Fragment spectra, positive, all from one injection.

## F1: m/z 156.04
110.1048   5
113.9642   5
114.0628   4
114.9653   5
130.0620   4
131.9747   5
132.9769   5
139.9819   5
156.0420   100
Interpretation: Likely inorganic or metal-containing ion. RT = 149 s

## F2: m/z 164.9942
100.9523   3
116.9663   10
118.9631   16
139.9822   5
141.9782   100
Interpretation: Likely inorganic or metal-containing ion. RT = 136 s

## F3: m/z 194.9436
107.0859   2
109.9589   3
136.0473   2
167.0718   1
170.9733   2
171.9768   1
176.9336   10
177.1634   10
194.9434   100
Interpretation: No confident formula. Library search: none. RT = 60 s

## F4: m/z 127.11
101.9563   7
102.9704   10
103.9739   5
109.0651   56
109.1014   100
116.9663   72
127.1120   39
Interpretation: By mass alone: 109.1014 C8H13+. No confident formula. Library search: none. RT = 143 s

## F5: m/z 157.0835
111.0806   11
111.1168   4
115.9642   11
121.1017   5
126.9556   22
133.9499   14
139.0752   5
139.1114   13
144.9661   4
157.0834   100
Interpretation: No confident formula. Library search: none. RT = 42 s

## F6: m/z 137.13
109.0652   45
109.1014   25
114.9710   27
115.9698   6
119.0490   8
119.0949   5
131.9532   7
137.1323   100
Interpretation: No confident formula. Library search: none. RT = 91 s

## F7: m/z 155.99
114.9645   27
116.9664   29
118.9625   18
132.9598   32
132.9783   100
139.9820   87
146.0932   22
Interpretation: Likely inorganic or metal-containing ion. RT = 43 s

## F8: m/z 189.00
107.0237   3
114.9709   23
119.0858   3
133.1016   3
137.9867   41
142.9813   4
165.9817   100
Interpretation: Likely inorganic or metal-containing ion. RT = 78 s

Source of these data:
Acquired on: qExactive
This injection: method: C18 reversed phase, positive mode, QExactive, data-dependent MS/MS; run type: blank
Data set: Fermentation Festival Samples GNPS
Tags: Fermentation
